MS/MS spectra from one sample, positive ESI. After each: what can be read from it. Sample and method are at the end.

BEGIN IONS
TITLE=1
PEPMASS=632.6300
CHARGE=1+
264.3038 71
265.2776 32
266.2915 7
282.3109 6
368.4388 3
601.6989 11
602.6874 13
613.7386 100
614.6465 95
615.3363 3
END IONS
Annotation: Reads as inorganic or metal-containing ion. Estimated probability 0.80. Retention time: 1472 s.

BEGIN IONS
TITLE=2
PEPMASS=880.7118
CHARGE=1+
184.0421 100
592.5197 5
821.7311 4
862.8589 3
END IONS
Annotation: Best ion formula, uncertain: C52H99NO7P+. Retention time: 1458 s.

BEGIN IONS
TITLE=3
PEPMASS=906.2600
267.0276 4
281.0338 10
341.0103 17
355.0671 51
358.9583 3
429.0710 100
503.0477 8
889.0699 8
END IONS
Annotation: Reads as siloxane background ion. A better scan would help confirm this. Estimated probability 0.93. Retention time: 1452 s.

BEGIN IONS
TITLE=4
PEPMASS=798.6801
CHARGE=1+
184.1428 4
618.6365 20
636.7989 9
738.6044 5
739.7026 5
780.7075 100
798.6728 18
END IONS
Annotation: The ion is C47H92NO8+. A better scan would help confirm this. Much of the strong signal is not assigned to this ion. Retention time: 1445 s.

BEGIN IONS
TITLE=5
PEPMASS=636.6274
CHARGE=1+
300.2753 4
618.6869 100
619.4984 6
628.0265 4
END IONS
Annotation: Best ion formula, uncertain: C41H82NO3+. Much of the strong signal is not assigned to this ion. Retention time: 1497 s.

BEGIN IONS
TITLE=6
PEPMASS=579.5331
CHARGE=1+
95.0852 32 C7H11+
97.1008 14 C7H13+
109.1009 23 C8H13+
110.1043 1
111.1165 7 C8H15+
123.1166 15 C9H15+
125.1323 2 C9H17+
137.1324 8 C10H17+
151.1480 3 C11H19+
165.1636 2 C12H21+
179.1794 1
221.2260 2 C16H29+
239.2368 13 C16H31O+
249.2575 2 C18H33+
267.2680 7 C18H35O+
579.5337 100 C37H71O4+ precursor
END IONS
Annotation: Best ion formula, uncertain: C37H71O4+. Retention time: 1453 s.

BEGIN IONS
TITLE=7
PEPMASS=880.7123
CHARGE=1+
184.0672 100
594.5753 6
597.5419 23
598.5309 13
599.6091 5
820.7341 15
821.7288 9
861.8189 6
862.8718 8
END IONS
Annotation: Best ion formula, uncertain: C52H99NO7P+. Retention time: 1493 s.

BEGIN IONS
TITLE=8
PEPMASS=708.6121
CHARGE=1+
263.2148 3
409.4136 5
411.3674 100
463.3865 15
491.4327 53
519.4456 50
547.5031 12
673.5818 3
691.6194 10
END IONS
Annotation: The ion is C43H82NO6+. A better scan would help confirm this. Retention time: 1481 s.

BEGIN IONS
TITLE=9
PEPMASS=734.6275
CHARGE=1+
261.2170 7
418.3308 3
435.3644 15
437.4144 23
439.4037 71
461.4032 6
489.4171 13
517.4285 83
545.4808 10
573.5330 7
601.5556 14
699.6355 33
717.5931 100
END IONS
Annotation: Best ion formula, uncertain: C45H84NO6+. A better scan would help confirm this. Retention time: 1494 s.

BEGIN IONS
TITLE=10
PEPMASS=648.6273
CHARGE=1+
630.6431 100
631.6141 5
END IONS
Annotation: Best ion formula, uncertain: C42H82NO3+. A better scan would help confirm this. Much of the strong signal is not assigned to this ion. Retention time: 1471 s.

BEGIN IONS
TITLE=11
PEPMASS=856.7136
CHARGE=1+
184.0399 100 C11H6NO2+
796.7375 6
797.6348 4
837.7656 3
838.7825 5
END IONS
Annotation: Ion C50H99NO7P+, likely [M+H]+ of C50H98NO7P; structure open. A better scan would help confirm this. Estimated probability 0.92. Retention time: 1487 s.

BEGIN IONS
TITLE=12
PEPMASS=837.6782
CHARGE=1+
146.9818 11 C2H5NaO4P+
654.6159 100
655.6210 6
778.6076 44 C44H86NNaO6P+ loss of C3H9N
779.6144 3
837.6813 4 C47H95N2NaO6P+ precursor
END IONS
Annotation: Probably SM 42:1;O2, C47H95N2O6P, as [M+Na]+. Estimated probability 0.83. Retention time: 1457 s.

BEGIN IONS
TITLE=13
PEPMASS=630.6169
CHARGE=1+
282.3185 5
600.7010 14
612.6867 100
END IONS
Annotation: Reads as inorganic or metal-containing ion. Estimated probability 0.80. Retention time: 1469 s.

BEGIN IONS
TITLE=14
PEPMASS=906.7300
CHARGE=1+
184.0138 84
283.2071 4
355.0725 8
429.1036 13
563.6494 3
577.5699 4 C42H73+
597.6336 8 C43H81+
620.6024 9
633.4792 5
722.8490 3
723.7335 13 C51H95O+ loss of C3H6NO6P
845.8599 13
846.7595 93
847.7194 100 C52H98NO5P+•
848.8318 13
871.7809 10
887.9282 7
888.8470 11
889.7352 18
END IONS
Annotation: Probably PC O-46:5, C54H100NO7P, as [M+H]+. A better scan would help confirm this. Estimated probability 0.71. Retention time: 1491 s.

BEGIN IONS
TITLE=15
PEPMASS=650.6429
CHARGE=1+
266.2840 21 C18H36N+
284.2946 41 C18H38NO+
302.3053 7 C18H40NO2+
614.6232 8 C42H80NO+ loss of 2 H2O
632.6339 100 C42H82NO2+ loss of H2O
650.6443 4 C42H84NO3+ precursor
END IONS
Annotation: Tentatively the lipid Cer 42:1;O2 (C42H83NO3, [M+H]+). Estimated probability 0.67. Retention time: 1487 s.

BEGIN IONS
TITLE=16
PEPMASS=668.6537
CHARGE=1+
252.2685 4 C17H34N+
264.2684 36 C18H34N+
265.2525 12 C18H33O+
282.2790 53 C18H36NO+
283.2630 31 C18H35O2+
300.2896 56 C18H38NO2+
311.2943 30 C20H39O2+
318.3000 25 C18H40NO3+
368.3884 17 C24H50NO+
632.6341 21 C42H82NO2+ loss of 2 H2O
650.6441 100 C42H84NO3+ loss of H2O
END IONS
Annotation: Probably Cer 42:0;O3, C42H85NO4, as [M+H]+. Estimated probability 0.75. Retention time: 1494 s.

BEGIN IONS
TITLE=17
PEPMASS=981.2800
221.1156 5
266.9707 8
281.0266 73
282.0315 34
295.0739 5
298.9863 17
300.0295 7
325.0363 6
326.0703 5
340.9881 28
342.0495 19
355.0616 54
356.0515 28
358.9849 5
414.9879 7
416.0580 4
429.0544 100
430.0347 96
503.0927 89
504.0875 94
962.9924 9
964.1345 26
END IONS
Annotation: Reads as siloxane background ion. A better scan would help confirm this. Estimated probability 0.89. Retention time: 1483 s.

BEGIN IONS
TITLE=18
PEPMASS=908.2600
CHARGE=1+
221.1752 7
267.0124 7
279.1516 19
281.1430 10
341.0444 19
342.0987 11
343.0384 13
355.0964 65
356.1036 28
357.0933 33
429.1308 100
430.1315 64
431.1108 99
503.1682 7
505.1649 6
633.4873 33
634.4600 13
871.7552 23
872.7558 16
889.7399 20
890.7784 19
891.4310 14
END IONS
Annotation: Reads as siloxane background ion. A better scan would help confirm this. Estimated probability 0.93. Retention time: 1454 s.

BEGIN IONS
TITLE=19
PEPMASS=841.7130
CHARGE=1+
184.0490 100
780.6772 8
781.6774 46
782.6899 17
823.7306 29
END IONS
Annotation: Probably SM 44:2;O2, C49H97N2O6P, as [M+H]+. A better scan would help confirm this. Estimated probability 0.74. Retention time: 1464 s.

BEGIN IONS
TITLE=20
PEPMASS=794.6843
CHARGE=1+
602.6453 4
614.6584 100 C43H84N+ loss of C5H8O7
615.4409 4
616.5950 15 C45H76+•
632.6525 28
END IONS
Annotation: Probably HexCer 42:1;O2, C48H93NO8, as [M+H-H2O]+. A better scan would help confirm this. Estimated probability 0.79. Retention time: 1466 s.

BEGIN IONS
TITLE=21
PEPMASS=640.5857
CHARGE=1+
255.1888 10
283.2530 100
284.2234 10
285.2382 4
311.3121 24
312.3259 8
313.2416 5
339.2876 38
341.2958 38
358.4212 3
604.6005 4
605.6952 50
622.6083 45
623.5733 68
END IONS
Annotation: Best ion formula, uncertain: C39H78NO5+. Retention time: 1462 s.

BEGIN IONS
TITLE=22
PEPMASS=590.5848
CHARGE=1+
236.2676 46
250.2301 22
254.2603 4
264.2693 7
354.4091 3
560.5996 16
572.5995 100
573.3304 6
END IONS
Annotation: Best ion formula, uncertain: C39H76NO2+. Much of the strong signal is not assigned to this ion. Retention time: 1449 s.

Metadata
Acquired on: LTQ Velos ETD
Preparation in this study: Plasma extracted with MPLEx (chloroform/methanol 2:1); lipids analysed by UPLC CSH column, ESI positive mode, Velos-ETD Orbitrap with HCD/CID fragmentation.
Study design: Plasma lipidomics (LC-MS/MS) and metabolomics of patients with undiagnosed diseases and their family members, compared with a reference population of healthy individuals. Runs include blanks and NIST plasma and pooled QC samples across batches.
Run type: pooled QC
Method: LC-MS/MS lipidomics, positive mode
Dataset: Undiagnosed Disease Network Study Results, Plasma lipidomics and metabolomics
